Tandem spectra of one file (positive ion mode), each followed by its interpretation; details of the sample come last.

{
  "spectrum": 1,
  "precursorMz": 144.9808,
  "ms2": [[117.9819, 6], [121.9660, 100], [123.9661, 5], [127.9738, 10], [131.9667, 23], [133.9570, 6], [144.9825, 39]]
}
Likely inorganic or metal-containing ion. RT = 719 s

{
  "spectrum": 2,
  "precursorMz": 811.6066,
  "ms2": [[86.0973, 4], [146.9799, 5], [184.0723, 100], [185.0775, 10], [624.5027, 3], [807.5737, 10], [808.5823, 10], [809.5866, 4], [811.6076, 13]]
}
A weak lead: PC 38:4, C46H84NO8P, [M+H]+. The selected precursor is its M+1 isotope peak. RT = 723 s

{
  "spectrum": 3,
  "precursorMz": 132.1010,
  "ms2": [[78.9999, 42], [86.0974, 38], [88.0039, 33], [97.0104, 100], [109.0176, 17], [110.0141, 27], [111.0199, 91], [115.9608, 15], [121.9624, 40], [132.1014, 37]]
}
The ion is C6H14NO2+. This scan alone may not settle the call. Much of the strong signal is not assigned to this ion. RT = 719 s

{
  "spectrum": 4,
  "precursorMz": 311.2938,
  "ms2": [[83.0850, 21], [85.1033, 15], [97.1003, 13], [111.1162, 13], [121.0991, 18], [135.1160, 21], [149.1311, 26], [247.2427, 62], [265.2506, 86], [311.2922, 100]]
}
Likely formula C20H38O2 ([M+H]+, ion C20H39O2+). Class: Fatty Acyls. RT = 738 s.
Peaks:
- 311.2922 C20H39O2+ precursor
- 265.2506 C18H33O+
- 247.2427 C18H31+
- 149.1311 C11H17+
- 135.1160 C10H15+
- 111.1162 C8H15+
- 97.1003 C7H13+
- 83.0850 C6H11+

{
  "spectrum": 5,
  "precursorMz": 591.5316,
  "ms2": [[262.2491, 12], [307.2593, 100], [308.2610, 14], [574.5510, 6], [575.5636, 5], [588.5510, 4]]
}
Tentatively ethyl hexadecanoate, CCCCCCCCCCCCCCCC(=O)OCC or a related isomer (C18H36O2, [2M+Na]+). Class: Fatty Acyls. Another ion of the same compound would help confirm this. RT = 730 s.
Peaks:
- 307.2593 C18H36NaO2+

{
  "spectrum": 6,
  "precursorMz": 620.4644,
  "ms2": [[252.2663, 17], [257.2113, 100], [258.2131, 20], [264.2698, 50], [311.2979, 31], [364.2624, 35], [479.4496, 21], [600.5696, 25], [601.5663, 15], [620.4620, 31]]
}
Likely formula C33H66NO7P ([M+H]+, ion C33H67NO7P+). Class: Glycerophospholipids. This scan alone may not settle the call. RT = 739 s.
Peaks:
- 620.4620 C33H67NO7P+ precursor
- 364.2624 C18H39NO4P+
- 257.2113 C15H29O3+
- 252.2663 C17H34N+

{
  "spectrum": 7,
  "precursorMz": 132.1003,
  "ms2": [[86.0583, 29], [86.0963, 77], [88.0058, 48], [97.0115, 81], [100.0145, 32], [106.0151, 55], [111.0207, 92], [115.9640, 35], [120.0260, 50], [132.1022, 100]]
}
The ion is C6H14NO2+. Much of the strong signal is not assigned to this ion. RT = 724 s

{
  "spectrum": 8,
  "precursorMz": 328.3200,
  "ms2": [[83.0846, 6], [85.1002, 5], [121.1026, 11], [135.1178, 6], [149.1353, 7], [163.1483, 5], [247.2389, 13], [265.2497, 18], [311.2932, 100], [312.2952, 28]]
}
A weak lead: FA 18:1 ethyl ester, C20H38O2, [M+NH4]+. This scan alone may not settle the call. RT = 736 s.
Peaks:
- 311.2932 C20H39O2+
- 265.2497 C18H33O+
- 163.1483 C12H19+
- 85.1002 C6H13+
- 83.0846 C6H11+

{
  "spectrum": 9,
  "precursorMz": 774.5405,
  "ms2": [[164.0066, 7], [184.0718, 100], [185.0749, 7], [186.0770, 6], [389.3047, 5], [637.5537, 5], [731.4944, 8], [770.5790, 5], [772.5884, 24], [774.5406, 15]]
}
Tentative composition C45H77NO7P+. Class: Glycerophospholipids. This scan alone may not settle the call. RT = 734 s.
Peaks:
- 774.5406 C45H77NO7P+ precursor
- 731.4944 C43H72O7P+
- 637.5537 C43H73O3+
- 389.3047 C25H41O3+
- 184.0718 C5H15NO4P+

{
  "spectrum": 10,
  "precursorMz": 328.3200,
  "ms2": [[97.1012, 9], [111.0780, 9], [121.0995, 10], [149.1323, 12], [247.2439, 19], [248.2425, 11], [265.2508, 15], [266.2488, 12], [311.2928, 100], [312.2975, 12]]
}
A weak lead: FA 18:1 ethyl ester, C20H38O2, [M+NH4]+. This scan alone may not settle the call. RT = 735 s.
Peaks:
- 311.2928 C20H39O2+
- 265.2508 C18H33O+
- 149.1323 C11H17+
- 121.0995 C9H13+
- 97.1012 C7H13+

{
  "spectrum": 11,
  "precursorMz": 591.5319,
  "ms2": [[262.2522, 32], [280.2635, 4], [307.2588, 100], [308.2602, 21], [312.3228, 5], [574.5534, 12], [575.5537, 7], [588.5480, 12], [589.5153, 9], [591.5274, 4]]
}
Tentatively ethyl hexadecanoate, CCCCCCCCCCCCCCCC(=O)OCC or a related isomer (C18H36O2, [2M+Na]+). Class: Fatty Acyls. Another ion of the same compound would help confirm this. RT = 731 s.
Peaks:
- 591.5274 C36H72NaO4+ precursor
- 307.2588 C18H36NaO2+

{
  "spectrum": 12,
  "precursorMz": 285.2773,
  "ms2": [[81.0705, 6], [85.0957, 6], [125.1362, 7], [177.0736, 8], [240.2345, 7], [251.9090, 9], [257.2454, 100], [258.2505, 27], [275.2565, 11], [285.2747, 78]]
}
Mass differences fit C2H4 to 257.2454. Low-mass fragments fit 81.0705 C6H9+. RT = 731 s

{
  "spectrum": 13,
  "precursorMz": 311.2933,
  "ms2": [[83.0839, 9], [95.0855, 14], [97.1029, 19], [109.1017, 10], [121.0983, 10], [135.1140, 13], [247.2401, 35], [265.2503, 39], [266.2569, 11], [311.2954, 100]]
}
Likely formula C20H38O2 ([M+H]+, ion C20H39O2+). Class: Fatty Acyls. This scan alone may not settle the call. RT = 735 s.
Peaks:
- 311.2954 C20H39O2+ precursor
- 265.2503 C18H33O+
- 247.2401 C18H31+
- 109.1017 C8H13+
- 95.0855 C7H11+

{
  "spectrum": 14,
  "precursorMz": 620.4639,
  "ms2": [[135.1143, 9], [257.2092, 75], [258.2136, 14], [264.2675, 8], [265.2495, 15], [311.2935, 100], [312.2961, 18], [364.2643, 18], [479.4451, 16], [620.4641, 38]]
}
The ion is C33H67NO7P+. Class: Glycerophospholipids. This scan alone may not settle the call. RT = 736 s.
Peaks:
- 620.4641 C33H67NO7P+ precursor
- 479.4451 C31H59O3+
- 311.2935 C20H39O2+
- 265.2495 C18H33O+
- 264.2675 C18H34N+
- 257.2092 C15H29O3+

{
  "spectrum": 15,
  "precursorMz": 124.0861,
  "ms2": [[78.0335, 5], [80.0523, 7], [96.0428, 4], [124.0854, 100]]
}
Likely formula C6H9N3 ([M+H]+, ion C6H10N3+). RT = 728 s

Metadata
Organism: Mus musculus
Instrument: maXis
Preparation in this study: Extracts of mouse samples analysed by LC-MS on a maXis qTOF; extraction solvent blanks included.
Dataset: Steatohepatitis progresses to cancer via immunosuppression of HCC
Tags: HCC, NAFLD, NASH
